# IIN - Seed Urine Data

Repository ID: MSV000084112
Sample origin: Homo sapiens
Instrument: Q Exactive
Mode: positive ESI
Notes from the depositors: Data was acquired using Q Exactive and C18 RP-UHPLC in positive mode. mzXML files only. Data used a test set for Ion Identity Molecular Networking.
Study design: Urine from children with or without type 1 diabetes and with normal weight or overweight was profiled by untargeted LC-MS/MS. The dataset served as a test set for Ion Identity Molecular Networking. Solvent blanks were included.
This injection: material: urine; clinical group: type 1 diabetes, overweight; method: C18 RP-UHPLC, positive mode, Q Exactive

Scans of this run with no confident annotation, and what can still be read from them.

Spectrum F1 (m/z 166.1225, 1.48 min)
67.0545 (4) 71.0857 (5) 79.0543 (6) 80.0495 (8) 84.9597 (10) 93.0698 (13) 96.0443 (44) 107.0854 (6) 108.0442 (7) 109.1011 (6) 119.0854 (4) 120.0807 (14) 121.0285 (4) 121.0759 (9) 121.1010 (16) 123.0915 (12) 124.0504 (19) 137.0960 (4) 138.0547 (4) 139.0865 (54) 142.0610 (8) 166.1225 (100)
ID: The ion is C10H16NO+. (p = 0.93).
Peak formulas, by exact mass: 166.1225 C10H16NO+ (precursor); 137.0960 C9H13O+; 121.1010 C9H13+; 120.0807 C8H10N+; 119.0854 C9H11+; 109.1011 C8H13+; 108.0442 C6H6NO+; 107.0854 C8H11+; 96.0443 C5H6NO+; 93.0698 C7H9+; 80.0495 C5H6N+; 79.0543 C6H7+; 71.0857 C5H11+; 67.0545 C5H7+

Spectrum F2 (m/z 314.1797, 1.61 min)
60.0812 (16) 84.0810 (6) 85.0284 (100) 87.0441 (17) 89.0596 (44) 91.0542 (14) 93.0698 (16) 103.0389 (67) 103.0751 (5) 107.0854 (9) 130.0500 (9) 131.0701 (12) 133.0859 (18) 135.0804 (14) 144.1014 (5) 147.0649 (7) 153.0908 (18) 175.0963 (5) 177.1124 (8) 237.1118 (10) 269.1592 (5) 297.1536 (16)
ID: Precursor loses NH3 to 297.1536. Ranked ion formulas (unconfirmed): C12H28NO8+ 0.61. Under C12H28NO8+: fragments: 297.1536 C12H25O8+, 269.1592 C11H25O7+, 177.1124 C8H17O4+, 153.0908 C9H13O2+, 147.0649 C6H11O4+, 135.0804 C9H11O+, 133.0859 C6H13O3+, 131.0701 C6H11O3+, 107.0854 C8H11+, 103.0751 C5H11O2+, 103.0389 C4H7O3+, 93.0698 C7H9+, 91.0542 C7H7+, 89.0596 C4H9O2+, 87.0441 C4H7O2+, 85.0284 C4H5O2+. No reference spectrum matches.

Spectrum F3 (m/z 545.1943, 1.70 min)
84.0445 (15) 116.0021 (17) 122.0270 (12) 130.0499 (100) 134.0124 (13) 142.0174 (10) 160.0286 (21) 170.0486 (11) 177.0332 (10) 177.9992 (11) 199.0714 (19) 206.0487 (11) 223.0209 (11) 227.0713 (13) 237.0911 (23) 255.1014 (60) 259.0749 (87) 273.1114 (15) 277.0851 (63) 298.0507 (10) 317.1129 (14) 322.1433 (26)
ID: Low-mass fragments fit 130.0499 C5H8NO3+, 84.0445 C4H6NO+. No confident formula. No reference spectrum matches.

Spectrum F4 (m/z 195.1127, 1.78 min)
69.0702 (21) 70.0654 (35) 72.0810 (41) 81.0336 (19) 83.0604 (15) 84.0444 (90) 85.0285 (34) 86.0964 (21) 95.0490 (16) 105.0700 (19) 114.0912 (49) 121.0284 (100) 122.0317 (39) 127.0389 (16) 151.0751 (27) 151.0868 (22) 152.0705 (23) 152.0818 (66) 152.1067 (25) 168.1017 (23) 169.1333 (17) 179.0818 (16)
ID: Precursor loses HCN to 168.1017, HNCO to 152.1067. Low-mass fragments fit 152.1067 C9H14NO+, 152.0818 C7H10N3O+, 152.0705 C8H10NO2+, 151.0868 C8H11N2O+, 114.0912 C6H12NO+, 105.0700 C8H9+, 95.0490 C6H7O+, 86.0964 C5H12N+, 85.0285 C4H5O2+, 84.0444 C4H6NO+, 83.0604 C4H7N2+, 81.0336 C5H5O+, 72.0810 C4H10N+, 70.0654 C4H8N+, 69.0702 C5H9+. No confident formula. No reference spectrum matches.

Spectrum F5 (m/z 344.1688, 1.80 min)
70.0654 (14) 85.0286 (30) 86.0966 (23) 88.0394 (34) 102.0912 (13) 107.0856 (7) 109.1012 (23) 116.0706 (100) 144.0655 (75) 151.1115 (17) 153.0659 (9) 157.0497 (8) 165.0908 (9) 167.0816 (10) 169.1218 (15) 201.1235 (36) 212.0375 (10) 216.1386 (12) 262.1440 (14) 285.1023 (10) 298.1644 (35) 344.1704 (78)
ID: Ion C16H26NO7+, likely [M+H]+ of C16H25NO7; structure open. (p = 0.83).
Peak formulas, by exact mass: 344.1704 C16H26NO7+ (precursor); 298.1644 C15H24NO5+; 262.1440 C15H20NO3+; 216.1386 C14H18NO+; 169.1218 C10H17O2+; 165.0908 C10H13O2+; 157.0497 C7H9O4+; 151.1115 C10H15O+; 144.0655 C6H10NO3+; 116.0706 C5H10NO2+; 109.1012 C8H13+; 107.0856 C8H11+; 102.0912 C5H12NO+; 88.0394 C3H6NO2+; 86.0966 C5H12N+; 85.0286 C4H5O2+; 70.0654 C4H8N+

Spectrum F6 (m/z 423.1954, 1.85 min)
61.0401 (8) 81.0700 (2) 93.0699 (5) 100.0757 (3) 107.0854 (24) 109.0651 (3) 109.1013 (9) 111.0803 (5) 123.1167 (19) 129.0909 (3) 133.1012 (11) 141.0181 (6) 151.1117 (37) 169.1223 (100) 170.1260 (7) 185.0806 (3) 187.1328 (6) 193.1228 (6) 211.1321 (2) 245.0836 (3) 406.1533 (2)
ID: Low-mass fragments fit 169.1223 C10H17O2+, 151.1117 C10H15O+, 141.0181 C6H5O4+, 133.1012 C10H13+, 123.1167 C9H15+, 111.0803 C7H11O+, 109.1013 C8H13+, 107.0854 C8H11+, 93.0699 C7H9+. Ranked ion formulas (unconfirmed): C17H31N2O10+ 0.10. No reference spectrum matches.

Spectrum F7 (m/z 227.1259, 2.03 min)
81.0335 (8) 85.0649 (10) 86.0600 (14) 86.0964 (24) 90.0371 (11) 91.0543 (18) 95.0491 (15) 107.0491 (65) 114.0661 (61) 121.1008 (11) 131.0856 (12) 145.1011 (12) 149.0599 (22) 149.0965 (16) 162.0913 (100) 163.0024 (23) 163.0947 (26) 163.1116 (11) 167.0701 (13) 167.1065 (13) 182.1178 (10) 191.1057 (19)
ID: The ion at 114.0661 would be the monomer if this is a proton-bound dimer. Precursor loses 2 H2O to 191.1057. Low-mass fragments fit 163.1116 C11H15O+, 121.1008 C9H13+, 114.0661 C4H8N3O+, 107.0491 C7H7O+, 95.0491 C6H7O+, 91.0543 C7H7+, 86.0964 C5H12N+, 85.0649 C5H9O+, 81.0335 C5H5O+. No confident formula. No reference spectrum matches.

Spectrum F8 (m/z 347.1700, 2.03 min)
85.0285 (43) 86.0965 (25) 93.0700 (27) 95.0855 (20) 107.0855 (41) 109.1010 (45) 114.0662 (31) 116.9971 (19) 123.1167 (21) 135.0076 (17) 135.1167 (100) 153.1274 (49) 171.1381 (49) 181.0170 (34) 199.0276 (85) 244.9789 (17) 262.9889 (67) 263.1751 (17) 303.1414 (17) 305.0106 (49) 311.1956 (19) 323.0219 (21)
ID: Precursor loses C6H8O6 to 171.1381. Low-mass fragments fit 171.1381 C10H19O2+, 153.1274 C10H17O+, 135.1167 C10H15+, 123.1167 C9H15+, 114.0662 C4H8N3O+, 109.1010 C8H13+, 107.0855 C8H11+, 95.0855 C7H11+, 93.0700 C7H9+, 86.0965 C5H12N+, 85.0285 C4H5O2+. No confident formula. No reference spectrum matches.
